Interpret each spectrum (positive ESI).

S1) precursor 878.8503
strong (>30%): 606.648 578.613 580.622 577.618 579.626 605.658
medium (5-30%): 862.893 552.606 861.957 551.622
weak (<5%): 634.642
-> Ion formula probably C56H112NO5+. A better scan would help confirm this. tR 4399 s.

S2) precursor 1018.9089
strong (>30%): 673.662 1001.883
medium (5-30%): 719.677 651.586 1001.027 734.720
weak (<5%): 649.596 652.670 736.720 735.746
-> Ion formula probably C67H120NO5+. tR 4400 s.
Assigned peaks: m/z 673.662 C49H85+

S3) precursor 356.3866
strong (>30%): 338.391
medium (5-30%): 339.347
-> Ion formula probably C23H50NO+. tR 4401 s.

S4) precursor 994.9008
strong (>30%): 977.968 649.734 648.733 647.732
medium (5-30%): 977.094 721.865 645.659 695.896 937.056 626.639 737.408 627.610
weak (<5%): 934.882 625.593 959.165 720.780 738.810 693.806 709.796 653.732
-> Ion formula probably C65H118NO5+. What was isolated is the M+2 isotope of that ion. tR 4402 s.

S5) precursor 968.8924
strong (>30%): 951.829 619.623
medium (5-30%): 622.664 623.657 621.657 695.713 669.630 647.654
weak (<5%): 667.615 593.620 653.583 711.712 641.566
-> Ion formula probably C63H118NO5+. A better scan would help confirm this. tR 4404 s.

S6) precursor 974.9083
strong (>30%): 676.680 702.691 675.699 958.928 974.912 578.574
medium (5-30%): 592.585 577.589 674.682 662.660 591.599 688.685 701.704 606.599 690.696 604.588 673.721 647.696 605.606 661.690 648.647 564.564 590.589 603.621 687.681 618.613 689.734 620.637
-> Ion formula probably C62H120NO6+. A better scan would help confirm this. tR 4405 s.

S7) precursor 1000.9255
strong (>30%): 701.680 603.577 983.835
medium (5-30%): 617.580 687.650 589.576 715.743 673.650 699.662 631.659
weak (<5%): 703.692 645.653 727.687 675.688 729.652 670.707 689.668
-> Ion formula probably C64H122NO6+. A better scan would help confirm this. tR 4409 s.

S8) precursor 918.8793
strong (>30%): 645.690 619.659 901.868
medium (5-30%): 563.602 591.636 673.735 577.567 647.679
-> Ion formula probably C59H116NO5+. A better scan would help confirm this. tR 4411 s.
Structure candidates for C59H115NO5 [M+H]+, most likely first: CCCCCCCCCCCCCCCCCCCCC=CC(O)C(CO)NC(=O)CCCCCCCCCCCOC(=O)CCCCCCCCCCCCCCCCCCCCC, p=5% | CCCCCCCCCCCCCCCCCC=CC(O)C(CO)NC(=O)CCCCCCCCCCCCCCOC(=O)CCCCCCCCCCCCCCCCCCCCC, p=5% | CCCCCCCCCCCCCCCCCCCCCC=CC(O)C(CO)NC(=O)CCCCCCCCCCCOC(=O)CCCCCCCCCCCCCCCCCCCC, p=4% | CCCCCCCCCCCCCCCCC=CC(O)C(CO)NC(=O)CCCCCCCCCCCCCCCCOC(=O)CCCCCCCCCCCCCCCCCCCC, p=4% | CCCCCCCCCCCCCCCCCCCCCCC=CC(O)C(CO)NC(=O)CCCCCCCCCCCOC(=O)CCCCCCCCCCCCCCCCCCC, p=3% | other, p=79%
Assigned peaks: m/z 645.690 C45H89O+

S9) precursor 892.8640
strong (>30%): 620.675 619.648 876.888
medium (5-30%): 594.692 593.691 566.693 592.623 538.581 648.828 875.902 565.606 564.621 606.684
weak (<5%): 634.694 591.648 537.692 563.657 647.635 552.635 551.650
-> Ion formula probably C57H114NO5+. tR 4411 s.

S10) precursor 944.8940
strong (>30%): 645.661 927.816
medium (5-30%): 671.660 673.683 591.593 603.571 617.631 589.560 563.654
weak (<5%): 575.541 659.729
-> Ion formula probably C61H118NO5+. A better scan would help confirm this. tR 4412 s.

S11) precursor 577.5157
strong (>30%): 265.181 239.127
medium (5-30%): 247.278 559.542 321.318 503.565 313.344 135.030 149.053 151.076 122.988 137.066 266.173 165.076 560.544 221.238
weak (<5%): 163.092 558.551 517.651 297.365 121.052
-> Composition C37H69O4+; not identified further. A better scan would help confirm this. tR 4415 s.

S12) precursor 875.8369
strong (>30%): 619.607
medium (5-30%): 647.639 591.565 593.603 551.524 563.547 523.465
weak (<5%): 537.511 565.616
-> Ion formula probably C57H111O5+. tR 4417 s.

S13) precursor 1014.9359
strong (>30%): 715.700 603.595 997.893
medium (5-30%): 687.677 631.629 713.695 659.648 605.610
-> Composition C65H124NO6+; not identified further. A better scan would help confirm this. tR 4420 s.

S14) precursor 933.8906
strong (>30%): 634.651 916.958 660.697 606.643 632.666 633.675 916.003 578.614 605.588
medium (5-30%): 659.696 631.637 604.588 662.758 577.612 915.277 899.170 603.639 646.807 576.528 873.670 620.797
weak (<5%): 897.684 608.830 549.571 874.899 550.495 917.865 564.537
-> Ion formula probably C59H117N2O5+. A better scan would help confirm this. tR 4422 s.

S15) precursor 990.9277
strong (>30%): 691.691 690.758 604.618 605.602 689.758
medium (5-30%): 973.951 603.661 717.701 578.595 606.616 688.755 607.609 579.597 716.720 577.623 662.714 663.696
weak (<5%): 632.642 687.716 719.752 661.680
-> Ion formula probably C63H122NO6+. What was isolated is the M+2 isotope of that ion. tR 4425 s.

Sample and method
Organism or sample type: Homo sapiens
MS platform: LTQ Orbitrap Velos
Study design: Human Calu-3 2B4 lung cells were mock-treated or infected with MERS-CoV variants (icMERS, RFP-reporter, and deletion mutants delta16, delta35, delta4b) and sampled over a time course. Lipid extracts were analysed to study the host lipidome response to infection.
Sample metadata: method: lipidomics, positive mode; material: Calu-3 2B4 cells; time: 18 hours; treatment: MERS-CoV delta16 mutant infection
Project: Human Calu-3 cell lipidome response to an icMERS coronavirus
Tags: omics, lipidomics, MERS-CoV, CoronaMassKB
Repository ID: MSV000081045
